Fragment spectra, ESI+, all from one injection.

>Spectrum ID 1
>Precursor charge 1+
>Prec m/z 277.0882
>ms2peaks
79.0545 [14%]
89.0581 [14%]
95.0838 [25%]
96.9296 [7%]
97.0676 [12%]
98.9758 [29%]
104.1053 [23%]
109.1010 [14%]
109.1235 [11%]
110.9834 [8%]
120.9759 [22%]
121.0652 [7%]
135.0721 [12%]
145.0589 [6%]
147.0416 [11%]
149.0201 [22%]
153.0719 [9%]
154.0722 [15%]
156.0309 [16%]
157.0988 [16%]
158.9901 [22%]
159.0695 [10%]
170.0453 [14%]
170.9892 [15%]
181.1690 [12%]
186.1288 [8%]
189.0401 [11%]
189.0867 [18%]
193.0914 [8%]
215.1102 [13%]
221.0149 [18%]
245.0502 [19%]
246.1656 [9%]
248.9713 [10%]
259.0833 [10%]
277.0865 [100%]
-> By mass alone: 145.0589 C5H9N2O3+, 109.1010 C8H13+, 89.0581 C4H9O2+, 79.0545 C6H7+. No formula scored well. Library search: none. Retention 1.5 min.

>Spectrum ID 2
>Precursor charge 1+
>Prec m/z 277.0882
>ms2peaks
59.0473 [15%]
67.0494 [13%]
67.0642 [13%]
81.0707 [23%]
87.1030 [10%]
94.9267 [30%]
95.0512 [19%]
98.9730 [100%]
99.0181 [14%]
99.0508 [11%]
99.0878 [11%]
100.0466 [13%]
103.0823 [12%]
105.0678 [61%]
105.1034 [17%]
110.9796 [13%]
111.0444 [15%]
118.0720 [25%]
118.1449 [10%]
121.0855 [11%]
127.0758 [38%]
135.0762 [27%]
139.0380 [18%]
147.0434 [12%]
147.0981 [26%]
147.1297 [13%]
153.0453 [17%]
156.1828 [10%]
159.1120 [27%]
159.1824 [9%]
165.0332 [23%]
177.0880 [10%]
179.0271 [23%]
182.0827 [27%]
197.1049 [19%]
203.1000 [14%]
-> By mass alone: 127.0758 C7H11O2+, 81.0707 C6H9+. No formula scored well. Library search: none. Retention 1.6 min.

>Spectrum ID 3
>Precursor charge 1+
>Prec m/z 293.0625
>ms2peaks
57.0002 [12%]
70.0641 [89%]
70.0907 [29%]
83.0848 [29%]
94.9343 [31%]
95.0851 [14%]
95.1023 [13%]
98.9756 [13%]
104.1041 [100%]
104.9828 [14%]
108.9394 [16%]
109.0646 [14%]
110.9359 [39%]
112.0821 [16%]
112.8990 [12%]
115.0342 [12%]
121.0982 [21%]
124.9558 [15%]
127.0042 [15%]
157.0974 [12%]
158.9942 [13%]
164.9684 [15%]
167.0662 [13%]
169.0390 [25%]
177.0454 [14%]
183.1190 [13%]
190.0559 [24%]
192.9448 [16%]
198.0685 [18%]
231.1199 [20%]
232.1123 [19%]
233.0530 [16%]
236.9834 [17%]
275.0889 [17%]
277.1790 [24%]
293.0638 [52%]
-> By mass alone: 95.0851 C7H11+, 83.0848 C6H11+, 70.0641 C4H8N+. No formula scored well. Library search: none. Retention 1.6 min.

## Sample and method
Organism: Sarcandra hainanensis
Acquired on: 6520B Q-TOF LC/MS
Study design: UPLC-MS/MS profiling of a Sarcandra hainanensis plant extract to discover lindenane sesquiterpenoids. Runs differ only by the precursor m/z range acquired; there is no comparison between experimental groups.
Material: plant extract
Data set: UPLC-MS/MS data of Sarcandra hainanensis extract
